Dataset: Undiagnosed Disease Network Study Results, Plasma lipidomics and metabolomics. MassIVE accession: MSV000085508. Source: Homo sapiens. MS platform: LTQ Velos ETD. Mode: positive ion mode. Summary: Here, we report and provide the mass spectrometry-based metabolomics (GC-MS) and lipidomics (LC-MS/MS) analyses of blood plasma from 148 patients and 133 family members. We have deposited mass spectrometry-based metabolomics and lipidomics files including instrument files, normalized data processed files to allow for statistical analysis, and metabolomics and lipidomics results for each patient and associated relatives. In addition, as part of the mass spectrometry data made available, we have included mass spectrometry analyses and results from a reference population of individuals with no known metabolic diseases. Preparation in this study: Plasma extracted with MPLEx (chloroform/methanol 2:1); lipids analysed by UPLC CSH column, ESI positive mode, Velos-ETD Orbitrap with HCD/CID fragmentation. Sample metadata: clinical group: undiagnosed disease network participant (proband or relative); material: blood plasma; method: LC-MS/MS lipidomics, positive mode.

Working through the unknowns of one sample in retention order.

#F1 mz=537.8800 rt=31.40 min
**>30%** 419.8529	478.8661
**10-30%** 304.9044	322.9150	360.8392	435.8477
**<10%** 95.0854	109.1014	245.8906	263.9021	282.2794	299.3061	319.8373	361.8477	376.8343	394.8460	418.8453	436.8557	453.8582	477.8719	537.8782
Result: Likely inorganic or metal-containing ion. Estimated probability 0.80.

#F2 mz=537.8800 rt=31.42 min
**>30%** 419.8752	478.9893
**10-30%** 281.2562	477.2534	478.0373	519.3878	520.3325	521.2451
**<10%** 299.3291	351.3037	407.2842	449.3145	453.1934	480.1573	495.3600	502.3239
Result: Likely inorganic or metal-containing ion. A better scan would help confirm this. Estimated probability 0.78.

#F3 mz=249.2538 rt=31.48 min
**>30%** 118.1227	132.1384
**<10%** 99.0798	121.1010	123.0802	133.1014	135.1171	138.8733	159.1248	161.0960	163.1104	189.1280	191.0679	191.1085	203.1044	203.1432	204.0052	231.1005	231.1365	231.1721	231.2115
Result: Low-mass fragments fit 132.1384 C7H18NO+, 118.1227 C6H16NO+.

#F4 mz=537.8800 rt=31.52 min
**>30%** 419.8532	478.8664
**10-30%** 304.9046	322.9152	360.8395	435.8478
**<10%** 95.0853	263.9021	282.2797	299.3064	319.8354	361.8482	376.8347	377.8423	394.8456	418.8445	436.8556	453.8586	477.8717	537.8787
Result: Likely inorganic or metal-containing ion. Estimated probability 0.80.

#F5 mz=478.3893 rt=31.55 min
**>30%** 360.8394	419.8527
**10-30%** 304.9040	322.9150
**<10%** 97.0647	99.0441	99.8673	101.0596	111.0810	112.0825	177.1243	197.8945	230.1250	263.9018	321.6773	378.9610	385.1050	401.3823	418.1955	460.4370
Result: Ion formula probably C29H52NO4+. A better scan would help confirm this. Much of the strong signal is not assigned to this ion.

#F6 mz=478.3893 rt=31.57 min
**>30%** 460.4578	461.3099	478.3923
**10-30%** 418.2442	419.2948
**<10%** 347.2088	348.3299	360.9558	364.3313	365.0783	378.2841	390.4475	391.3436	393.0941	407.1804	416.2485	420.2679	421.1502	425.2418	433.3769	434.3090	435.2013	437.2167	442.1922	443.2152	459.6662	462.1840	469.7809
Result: Ion formula probably C29H52NO4+. A better scan would help confirm this.

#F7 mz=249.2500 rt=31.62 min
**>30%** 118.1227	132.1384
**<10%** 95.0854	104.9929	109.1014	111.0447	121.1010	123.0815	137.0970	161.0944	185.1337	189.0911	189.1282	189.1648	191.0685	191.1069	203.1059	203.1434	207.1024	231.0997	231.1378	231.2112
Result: No annotation.

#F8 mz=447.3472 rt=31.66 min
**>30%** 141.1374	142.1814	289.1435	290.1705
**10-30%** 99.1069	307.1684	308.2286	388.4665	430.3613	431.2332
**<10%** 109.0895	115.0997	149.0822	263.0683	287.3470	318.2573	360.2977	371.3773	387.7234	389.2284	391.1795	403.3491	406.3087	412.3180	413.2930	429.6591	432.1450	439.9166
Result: Ion formula probably C28H47O4+. A better scan would help confirm this. Much of the strong signal is not assigned to this ion.

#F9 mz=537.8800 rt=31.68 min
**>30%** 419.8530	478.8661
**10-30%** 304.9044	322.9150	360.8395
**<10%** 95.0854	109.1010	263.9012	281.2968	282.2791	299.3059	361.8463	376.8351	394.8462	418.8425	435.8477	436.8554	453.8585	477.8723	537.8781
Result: Likely inorganic or metal-containing ion. Estimated probability 0.80.

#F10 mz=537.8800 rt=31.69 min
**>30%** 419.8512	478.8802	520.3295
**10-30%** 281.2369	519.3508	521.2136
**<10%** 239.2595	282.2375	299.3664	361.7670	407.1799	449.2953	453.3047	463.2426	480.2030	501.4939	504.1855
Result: Likely inorganic or metal-containing ion. A better scan would help confirm this. Estimated probability 0.78.

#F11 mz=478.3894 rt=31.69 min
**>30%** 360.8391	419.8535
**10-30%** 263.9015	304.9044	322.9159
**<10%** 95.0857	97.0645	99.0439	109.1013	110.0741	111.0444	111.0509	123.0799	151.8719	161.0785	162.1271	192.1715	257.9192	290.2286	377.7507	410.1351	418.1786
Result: Ion formula probably C29H52NO4+. A better scan would help confirm this. Much of the strong signal is not assigned to this ion.

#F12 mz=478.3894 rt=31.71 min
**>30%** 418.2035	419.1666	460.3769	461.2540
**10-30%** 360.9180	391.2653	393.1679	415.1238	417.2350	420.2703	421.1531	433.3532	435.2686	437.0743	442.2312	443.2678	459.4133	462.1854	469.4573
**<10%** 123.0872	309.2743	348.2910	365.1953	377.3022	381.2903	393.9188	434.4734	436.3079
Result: Ion formula probably C29H52NO4+.

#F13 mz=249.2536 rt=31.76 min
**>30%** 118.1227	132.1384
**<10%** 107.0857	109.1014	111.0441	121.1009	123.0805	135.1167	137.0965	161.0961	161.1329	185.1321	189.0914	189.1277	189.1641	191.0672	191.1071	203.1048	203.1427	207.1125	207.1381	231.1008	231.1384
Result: Low-mass fragments fit 132.1384 C7H18NO+, 118.1227 C6H16NO+.

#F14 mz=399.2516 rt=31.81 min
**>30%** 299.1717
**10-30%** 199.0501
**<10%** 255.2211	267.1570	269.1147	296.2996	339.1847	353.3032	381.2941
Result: Composition C18H40O7P+; not identified further. A better scan would help confirm this. Much of the strong signal is not assigned to this ion.

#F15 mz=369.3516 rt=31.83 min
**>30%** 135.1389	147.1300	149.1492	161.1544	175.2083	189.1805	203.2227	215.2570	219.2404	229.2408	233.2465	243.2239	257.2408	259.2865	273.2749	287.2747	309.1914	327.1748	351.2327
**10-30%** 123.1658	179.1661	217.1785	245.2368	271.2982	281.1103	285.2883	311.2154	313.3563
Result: Composition C27H45+; not identified further. A better scan would help confirm this.

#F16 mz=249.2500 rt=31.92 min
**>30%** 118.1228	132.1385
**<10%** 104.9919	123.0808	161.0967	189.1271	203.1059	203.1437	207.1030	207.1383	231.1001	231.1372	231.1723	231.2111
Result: No annotation.

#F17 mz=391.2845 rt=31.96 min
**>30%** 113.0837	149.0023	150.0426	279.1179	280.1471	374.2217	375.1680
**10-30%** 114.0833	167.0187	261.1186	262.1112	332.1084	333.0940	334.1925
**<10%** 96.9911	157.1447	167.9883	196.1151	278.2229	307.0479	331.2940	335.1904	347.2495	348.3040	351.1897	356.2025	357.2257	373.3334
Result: Composition C24H39O4+; not identified further. A better scan would help confirm this. Much of the strong signal is not assigned to this ion.

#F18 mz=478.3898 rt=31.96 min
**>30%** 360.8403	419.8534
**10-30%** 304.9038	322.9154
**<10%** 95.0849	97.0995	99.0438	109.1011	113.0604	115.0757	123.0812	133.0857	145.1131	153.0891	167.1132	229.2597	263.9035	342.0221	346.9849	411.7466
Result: Ion formula probably C29H52NO4+. A better scan would help confirm this. Much of the strong signal is not assigned to this ion.

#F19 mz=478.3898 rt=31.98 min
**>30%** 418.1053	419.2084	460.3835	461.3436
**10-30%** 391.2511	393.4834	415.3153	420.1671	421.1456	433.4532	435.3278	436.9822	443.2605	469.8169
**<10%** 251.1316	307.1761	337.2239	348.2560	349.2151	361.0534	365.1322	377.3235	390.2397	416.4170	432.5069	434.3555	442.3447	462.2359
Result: Ion formula probably C29H52NO4+. A better scan would help confirm this.
